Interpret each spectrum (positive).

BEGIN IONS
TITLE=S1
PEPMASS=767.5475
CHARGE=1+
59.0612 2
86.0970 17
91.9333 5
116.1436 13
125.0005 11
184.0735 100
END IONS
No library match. Formula: undetermined. Small ions: 116.1436 C7H18N+, 86.0970 C5H12N+. Eluted at 8.0 min.

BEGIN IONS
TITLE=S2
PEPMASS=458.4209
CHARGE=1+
50.9361 5
55.0550 2
57.0707 8 C4H9+
59.0499 5 C3H7O+
59.0610 2
69.0706 3 C5H9+
70.0656 2
71.0863 10 C5H11+
81.0706 6 C6H9+
83.0862 3
85.1019 7 C6H13+
91.9337 2
95.0860 5 C7H11+
96.0815 3 C6H10N+
97.1016 2
98.0970 30 C6H12N+
109.1015 2
114.0918 6 C6H12NO+
116.1073 10 C6H14NO+
138.1277 2
156.1384 30 C9H18NO+
174.1489 81 C9H20NO2+
175.1528 5
192.1595 2
325.3102 29 C21H41O2+ loss of C6H15NO2
326.3136 4
458.4206 100 C27H56NO4+ (precursor)
END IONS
Likely formula C27H55NO4 ([M+H]+, ion C27H56NO4+). Likely class: Fatty Acyls. Eluted at 8.0 min.
Structure candidates for C27H55NO4 [M+H]+, most likely first: CCCCCCCCCCCCCCCCCC(=O)OC(C)CN(CC(C)O)CC(C)O (in silico): 0.10; not listed: 0.90

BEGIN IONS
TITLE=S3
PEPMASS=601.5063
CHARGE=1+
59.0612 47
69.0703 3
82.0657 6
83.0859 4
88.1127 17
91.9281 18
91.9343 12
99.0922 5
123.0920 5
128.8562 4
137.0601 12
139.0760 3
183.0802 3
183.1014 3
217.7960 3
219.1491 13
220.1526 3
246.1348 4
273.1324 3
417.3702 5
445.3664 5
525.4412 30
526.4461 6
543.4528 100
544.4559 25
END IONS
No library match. Formula: undetermined. Small ions: 88.1127 C5H14N+, 82.0657 C5H8N+, 59.0612 C2H7N2+. Eluted at 8.0 min.

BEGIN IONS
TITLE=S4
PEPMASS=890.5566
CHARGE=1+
86.0971 18 C5H12N+
91.9316 8
125.0002 4
184.0735 100
185.0764 2
198.0889 7
296.0430 2
END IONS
Best ion formula, uncertain: C47H82NNaO11P+. Another ion of the same compound would help confirm this. Eluted at 8.0 min.

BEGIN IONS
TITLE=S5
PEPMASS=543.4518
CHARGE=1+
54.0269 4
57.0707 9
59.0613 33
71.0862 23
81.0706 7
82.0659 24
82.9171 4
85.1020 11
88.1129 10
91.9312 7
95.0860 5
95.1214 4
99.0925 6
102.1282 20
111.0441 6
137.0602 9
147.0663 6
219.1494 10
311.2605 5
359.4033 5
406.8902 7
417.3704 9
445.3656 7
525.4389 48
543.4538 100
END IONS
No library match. Formula: undetermined. Small ions: 102.1282 C6H16N+, 99.0925 C5H11N2+, 95.0860 C7H11+, 88.1129 C5H14N+, 85.1020 C6H13+, 82.0659 C5H8N+, 81.0706 C6H9+, 71.0862 C5H11+, 59.0613 C2H7N2+, 57.0707 C4H9+. Eluted at 8.0 min.

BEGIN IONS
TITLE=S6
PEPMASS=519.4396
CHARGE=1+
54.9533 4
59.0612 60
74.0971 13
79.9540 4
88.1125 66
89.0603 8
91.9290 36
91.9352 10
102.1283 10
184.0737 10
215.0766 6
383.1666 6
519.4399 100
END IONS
Ion formula C31H60NaO4+; adduct and structure open. Another ion of the same compound would help confirm this. Much of the strong signal is not assigned to this ion. Eluted at 8.1 min.

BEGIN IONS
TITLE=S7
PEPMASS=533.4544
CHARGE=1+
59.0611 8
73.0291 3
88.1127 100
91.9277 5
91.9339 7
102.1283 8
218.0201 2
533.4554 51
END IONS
Ion formula C32H62NaO4+; adduct and structure open. Another ion of the same compound would help confirm this. Much of the strong signal is not assigned to this ion. Eluted at 8.1 min.

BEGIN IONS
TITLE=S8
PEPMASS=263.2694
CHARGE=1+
84.9603 3
86.0971 14 C5H12N+ loss of C9H23NO2
91.9302 5
132.1385 100 C7H18NO+ loss of C7H17NO
133.1421 4
162.0067 3
219.1743 18
END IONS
Best ion formula, uncertain: C14H35N2O2+. Eluted at 8.0 min.

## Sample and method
Sample origin: Homo sapiens
Acquired on: Q-Exactive
Preparation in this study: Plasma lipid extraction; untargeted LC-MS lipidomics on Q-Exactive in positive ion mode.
Material: plasma
Clinical group: normal control
Method: positive mode LC-MS, Q-Exactive
Title: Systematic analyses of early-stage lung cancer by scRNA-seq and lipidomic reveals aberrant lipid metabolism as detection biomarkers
